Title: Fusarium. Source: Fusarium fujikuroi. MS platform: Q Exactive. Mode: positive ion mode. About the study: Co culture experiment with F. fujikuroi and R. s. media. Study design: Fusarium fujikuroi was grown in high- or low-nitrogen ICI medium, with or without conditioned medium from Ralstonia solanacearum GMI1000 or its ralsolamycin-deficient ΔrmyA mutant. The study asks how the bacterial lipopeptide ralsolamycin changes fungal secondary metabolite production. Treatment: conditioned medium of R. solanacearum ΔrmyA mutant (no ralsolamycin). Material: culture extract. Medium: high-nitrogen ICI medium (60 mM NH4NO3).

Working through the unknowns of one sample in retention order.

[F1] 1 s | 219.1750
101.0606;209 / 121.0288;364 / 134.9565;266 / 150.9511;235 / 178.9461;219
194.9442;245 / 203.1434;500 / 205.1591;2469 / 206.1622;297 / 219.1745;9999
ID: Best ion formula, uncertain: C15H23O+. Estimated probability 0.83.
Peak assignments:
- 203.1434 C14H19O+
- 205.1591 C14H21O+
- 219.1745 precursor

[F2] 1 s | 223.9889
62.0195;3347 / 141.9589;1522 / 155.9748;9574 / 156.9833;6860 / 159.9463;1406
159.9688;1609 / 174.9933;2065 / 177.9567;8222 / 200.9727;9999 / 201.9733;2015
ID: Reads as inorganic or metal-containing ion. Estimated probability 0.80.

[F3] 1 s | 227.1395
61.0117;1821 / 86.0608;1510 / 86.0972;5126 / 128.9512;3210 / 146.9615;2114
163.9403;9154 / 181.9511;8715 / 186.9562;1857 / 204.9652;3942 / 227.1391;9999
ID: By mass alone: 86.0972 C5H12N+, 86.0608 C4H8NO+. Possible markers: 86.0972 (leucine or isoleucine immonium).

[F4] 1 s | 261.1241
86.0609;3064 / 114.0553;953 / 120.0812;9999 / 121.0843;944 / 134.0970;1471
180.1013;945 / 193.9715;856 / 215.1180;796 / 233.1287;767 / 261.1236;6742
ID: [M+H]+ of C14H16N2O3; a weak lead is cyclo(Phe-4-Hyp), O=C1C(Cc2ccccc2)N=C(O)C2CC(O)CN12 or something close to it. Class: Carboxylic acids and derivatives. Estimated probability 0.56.
Chance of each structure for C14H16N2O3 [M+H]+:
- cyclo(Phe-4-Hyp), O=C1C(Cc2ccccc2)N=C(O)C2CC(O)CN12: 0.17
- cyclo(-L-Phe-D-6-Hyp), O=C1C(Cc2ccccc2)N=C(O)C2(O)CCCN12: 0.07
- not listed: 0.76
Peak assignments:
- 86.0609 C4H8NO+
- 114.0553 C5H8NO2+
- 120.0812 C8H10N+
- 134.0970 C9H12N+
- 215.1180 C13H15N2O+
- 233.1287 C13H17N2O2+
- 261.1236 precursor

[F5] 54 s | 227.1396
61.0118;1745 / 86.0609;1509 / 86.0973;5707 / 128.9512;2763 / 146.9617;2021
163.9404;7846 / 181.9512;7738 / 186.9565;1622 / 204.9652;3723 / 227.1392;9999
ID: By mass alone: 86.0973 C5H12N+, 86.0609 C4H8NO+. Possible markers: 86.0973 (leucine or isoleucine immonium).

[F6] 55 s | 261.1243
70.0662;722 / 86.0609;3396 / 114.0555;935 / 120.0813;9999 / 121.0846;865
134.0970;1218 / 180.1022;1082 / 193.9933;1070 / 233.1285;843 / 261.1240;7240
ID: [M+H]+ of C14H16N2O3; a weak lead is cyclo(Phe-4-Hyp), O=C1C(Cc2ccccc2)N=C(O)C2CC(O)CN12 or something close to it. Class: Carboxylic acids and derivatives. Estimated probability 0.56.
Chance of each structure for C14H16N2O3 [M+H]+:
- cyclo(Phe-4-Hyp), O=C1C(Cc2ccccc2)N=C(O)C2CC(O)CN12: 0.17
- cyclo(-L-Phe-D-6-Hyp), O=C1C(Cc2ccccc2)N=C(O)C2(O)CCCN12: 0.07
- not listed: 0.76
Peak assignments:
- 70.0662 C4H8N+
- 86.0609 C4H8NO+
- 114.0555 C5H8NO2+
- 120.0813 C8H10N+
- 134.0970 C9H12N+
- 180.1022 C10H14NO2+
- 233.1285 C13H17N2O2+
- 261.1240 precursor

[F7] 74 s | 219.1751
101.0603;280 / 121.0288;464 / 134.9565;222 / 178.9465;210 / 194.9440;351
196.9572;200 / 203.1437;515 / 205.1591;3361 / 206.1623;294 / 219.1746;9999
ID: Best ion formula, uncertain: C15H23O+. Estimated probability 0.83.
Peak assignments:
- 203.1437 C14H19O+
- 205.1591 C14H21O+
- 219.1746 precursor

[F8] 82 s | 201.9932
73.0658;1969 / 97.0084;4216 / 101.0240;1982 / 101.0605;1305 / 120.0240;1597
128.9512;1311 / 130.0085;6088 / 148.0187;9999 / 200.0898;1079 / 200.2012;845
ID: Not annotated.

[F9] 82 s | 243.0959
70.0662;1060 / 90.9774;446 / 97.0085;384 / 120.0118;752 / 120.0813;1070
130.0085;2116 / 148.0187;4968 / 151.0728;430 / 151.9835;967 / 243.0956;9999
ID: By mass alone: 70.0662 C4H8N+. Possible markers: 70.0662 (proline immonium).

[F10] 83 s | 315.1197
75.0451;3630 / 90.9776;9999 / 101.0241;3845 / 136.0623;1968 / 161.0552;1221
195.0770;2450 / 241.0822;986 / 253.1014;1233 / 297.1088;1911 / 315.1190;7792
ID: By mass alone: 101.0241 C4H5O3+, 75.0451 C3H7O2+.

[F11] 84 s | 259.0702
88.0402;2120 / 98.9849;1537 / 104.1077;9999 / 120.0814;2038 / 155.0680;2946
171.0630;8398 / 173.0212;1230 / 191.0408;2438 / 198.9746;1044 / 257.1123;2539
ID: By mass alone: 120.0814 C8H10N+, 104.1077 C5H14NO+, 88.0402 C3H6NO2+. Possible markers: 120.0814 (phenylalanine immonium), 104.1077 (choline).

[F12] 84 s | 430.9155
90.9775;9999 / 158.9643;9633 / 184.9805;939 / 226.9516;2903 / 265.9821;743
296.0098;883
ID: Probably not a sample metabolite as such: salt cluster ion, C6H6O12Na7+. Estimated probability 0.84.

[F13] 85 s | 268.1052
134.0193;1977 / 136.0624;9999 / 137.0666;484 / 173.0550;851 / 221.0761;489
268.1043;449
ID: C10H14N5O4+; most likely C10H13N5O4 as [M+H]+. No structure assigned. This scan alone may not settle the call. Estimated probability 0.71.
Chance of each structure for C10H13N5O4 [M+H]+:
- Adenosine, Nc1ncnc2c1ncn2C1OC(CO)C(O)C1O: 0.17
- 2-(hydroxymethyl)-5-(2-imino-1H-purin-9-yl)oxolane-3,4-diol, N=c1nc2c(c[nH]1)ncn2C1OC(CO)C(O)C1O: 0.03
- not listed: 0.80
Peak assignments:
- 136.0624 C5H6N5+
- 268.1043 precursor

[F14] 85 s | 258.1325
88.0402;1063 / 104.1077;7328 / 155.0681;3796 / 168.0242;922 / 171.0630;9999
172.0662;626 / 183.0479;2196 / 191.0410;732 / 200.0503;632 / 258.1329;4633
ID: By mass alone: 104.1077 C5H14NO+, 88.0402 C3H6NO2+. Possible markers: 104.1077 (choline).

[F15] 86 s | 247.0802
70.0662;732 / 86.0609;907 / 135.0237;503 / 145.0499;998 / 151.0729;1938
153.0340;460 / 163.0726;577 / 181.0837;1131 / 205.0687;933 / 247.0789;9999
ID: By mass alone: 86.0609 C4H8NO+, 70.0662 C4H8N+. Possible markers: 70.0662 (proline immonium).

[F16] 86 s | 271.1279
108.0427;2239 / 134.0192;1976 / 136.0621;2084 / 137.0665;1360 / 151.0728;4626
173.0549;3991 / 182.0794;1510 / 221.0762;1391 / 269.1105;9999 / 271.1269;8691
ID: Unknown.

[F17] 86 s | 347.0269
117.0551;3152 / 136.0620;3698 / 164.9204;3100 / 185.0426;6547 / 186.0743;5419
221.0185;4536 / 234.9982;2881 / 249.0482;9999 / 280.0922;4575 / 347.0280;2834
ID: By mass alone: 117.0551 C5H9O3+.

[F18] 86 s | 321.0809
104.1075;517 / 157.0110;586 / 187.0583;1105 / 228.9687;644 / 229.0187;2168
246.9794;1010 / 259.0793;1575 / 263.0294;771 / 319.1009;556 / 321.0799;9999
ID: By mass alone: 104.1075 C5H14NO+. Possible markers: 104.1075 (choline).

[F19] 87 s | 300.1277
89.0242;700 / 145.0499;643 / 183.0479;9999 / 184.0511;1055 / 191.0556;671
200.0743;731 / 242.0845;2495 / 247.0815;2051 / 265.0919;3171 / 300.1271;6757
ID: Losses from the precursor: H2O + NH3 to 265.0919. By mass alone: 89.0242 C3H5O3+. Ranked ion formulas (unconfirmed): C14H22NO4S+ 0.13.

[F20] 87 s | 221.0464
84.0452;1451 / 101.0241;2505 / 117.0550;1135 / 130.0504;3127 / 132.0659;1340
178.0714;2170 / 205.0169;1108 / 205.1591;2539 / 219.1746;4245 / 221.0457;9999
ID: By mass alone: 117.0550 C5H9O3+, 101.0241 C4H5O3+, 84.0452 C4H6NO+. Possible markers: 84.0452 (glutamate or glutamine fragment).

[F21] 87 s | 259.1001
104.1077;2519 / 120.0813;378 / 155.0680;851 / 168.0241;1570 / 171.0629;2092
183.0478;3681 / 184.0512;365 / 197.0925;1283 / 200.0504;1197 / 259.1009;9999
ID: By mass alone: 120.0813 C8H10N+.

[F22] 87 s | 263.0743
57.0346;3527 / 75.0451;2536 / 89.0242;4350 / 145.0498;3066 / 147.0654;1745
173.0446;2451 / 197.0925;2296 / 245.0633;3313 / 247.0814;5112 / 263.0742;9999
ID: By mass alone: 89.0242 C3H5O3+, 75.0451 C3H7O2+, 57.0346 C3H5O+.

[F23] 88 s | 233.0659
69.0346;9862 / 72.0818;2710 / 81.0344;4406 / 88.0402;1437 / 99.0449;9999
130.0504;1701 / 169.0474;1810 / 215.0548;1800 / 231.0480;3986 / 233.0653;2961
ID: C9H13O7+; most likely C9H12O7 as [M+H]+. No structure assigned. Estimated probability 0.73.
Peak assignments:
- 69.0346 C4H5O+
- 81.0344 C5H5O+
- 99.0449 C5H7O2+
- 215.0548 C9H11O6+
- 233.0653 precursor

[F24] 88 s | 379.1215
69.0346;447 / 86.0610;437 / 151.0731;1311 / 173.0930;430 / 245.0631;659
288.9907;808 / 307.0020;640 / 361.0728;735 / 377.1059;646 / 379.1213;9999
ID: By mass alone: 86.0610 C4H8NO+, 69.0346 C4H5O+.

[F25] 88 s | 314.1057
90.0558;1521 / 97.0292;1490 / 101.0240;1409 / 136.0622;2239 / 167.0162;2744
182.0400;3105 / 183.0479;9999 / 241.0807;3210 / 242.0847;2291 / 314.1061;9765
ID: By mass alone: 101.0240 C4H5O3+, 97.0292 C5H5O2+, 90.0558 C3H8NO2+.

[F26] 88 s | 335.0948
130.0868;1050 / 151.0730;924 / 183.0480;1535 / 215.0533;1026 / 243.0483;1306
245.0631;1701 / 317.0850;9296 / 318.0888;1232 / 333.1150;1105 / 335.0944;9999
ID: C11H20NaO10+; most likely C11H20O10 as [M+Na]+. No structure assigned. Estimated probability 0.72.
Peak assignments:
- 151.0730 C7H12NaO2+
- 215.0533 C7H12NaO6+
- 243.0483 C8H12NaO7+
- 245.0631 C8H14NaO7+
- 317.0850 C11H18NaO9+
- 335.0944 precursor

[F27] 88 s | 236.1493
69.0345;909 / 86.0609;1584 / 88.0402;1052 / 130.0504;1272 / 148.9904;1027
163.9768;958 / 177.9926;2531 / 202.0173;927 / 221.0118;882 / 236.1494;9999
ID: By mass alone: 88.0402 C3H6NO2+, 86.0609 C4H8NO+.

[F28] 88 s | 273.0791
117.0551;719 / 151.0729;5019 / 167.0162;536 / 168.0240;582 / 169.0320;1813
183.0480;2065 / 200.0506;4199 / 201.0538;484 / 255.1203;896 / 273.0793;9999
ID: By mass alone: 117.0551 C5H9O3+.

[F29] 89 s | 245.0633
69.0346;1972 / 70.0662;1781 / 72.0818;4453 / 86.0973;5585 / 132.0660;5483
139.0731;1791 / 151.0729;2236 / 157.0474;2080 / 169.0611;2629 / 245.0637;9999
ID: By mass alone: 169.0611 C7H9N2O3+, 69.0346 C4H5O+.

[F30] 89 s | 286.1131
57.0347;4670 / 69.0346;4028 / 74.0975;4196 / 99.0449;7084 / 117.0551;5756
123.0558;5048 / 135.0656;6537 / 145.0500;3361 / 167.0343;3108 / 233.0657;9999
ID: Best ion formula, uncertain: C9H20NO9+. Estimated probability 0.66.
Chance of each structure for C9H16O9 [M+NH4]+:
- deamino-beta-neuraminic acid, O=C(O)C1(O)CC(O)C(O)C(C(O)C(O)CO)O1: 0.30
- not listed: 0.70
Peak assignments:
- 57.0347 C3H5O+
- 69.0346 C4H5O+
- 74.0975 C4H12N+
- 99.0449 C5H7O2+
- 117.0551 C5H9O3+
- 135.0656 C5H11O4+
- 145.0500 C6H9O4+
- 167.0343 C8H7O4+
- 233.0657 C9H13O7+

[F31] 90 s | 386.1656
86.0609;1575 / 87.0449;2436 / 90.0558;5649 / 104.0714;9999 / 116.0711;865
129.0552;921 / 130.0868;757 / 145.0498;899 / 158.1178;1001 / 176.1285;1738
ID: Best ion formula, uncertain: C14H28NO11+. Estimated probability 0.57.
Chance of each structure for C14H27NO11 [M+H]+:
- beta-Glcp-(1->4)-GlcpOCH2CH2NH2, NCCOC1OC(CO)C(OC2OC(CO)C(O)C(O)C2O)C(O)C1O: 0.29
- NCCOC1OC(CO)C(O)C(OC2OC(CO)C(O)C(O)C2O)C1O: 0.10
- not listed: 0.61
Peak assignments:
- 86.0609 C4H8NO+
- 87.0449 C4H7O2+
- 90.0558 C3H8NO2+
- 104.0714 C4H10NO2+
- 116.0711 C5H10NO2+
- 129.0552 C6H9O3+
- 130.0868 C6H12NO2+
- 145.0498 C6H9O4+
- 158.1178 C8H16NO2+
- 176.1285 C8H18NO3+

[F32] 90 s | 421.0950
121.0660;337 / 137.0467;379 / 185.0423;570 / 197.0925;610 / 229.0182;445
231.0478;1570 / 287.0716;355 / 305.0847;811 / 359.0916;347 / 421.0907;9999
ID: By mass alone: 121.0660 C8H9O+.

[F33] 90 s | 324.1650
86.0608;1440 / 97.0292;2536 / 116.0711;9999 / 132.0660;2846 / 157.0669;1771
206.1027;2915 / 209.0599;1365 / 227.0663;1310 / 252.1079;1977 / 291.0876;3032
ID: By mass alone: 132.0660 C5H10NO3+, 116.0711 C5H10NO2+, 97.0292 C5H5O2+, 86.0608 C4H8NO+.

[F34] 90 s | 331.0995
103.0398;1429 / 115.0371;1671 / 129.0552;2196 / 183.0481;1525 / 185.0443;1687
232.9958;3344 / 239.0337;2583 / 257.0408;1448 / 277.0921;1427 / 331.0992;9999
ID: C12H20NaO9+; most likely C12H20O9 as [M+Na]+. No structure assigned. This scan alone may not settle the call. Estimated probability 0.72.
Peak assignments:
- 103.0398 C4H7O3+
- 115.0371 C3H8NaO3+
- 129.0552 C6H9O3+
- 185.0443 C8H9O5+
- 331.0992 precursor
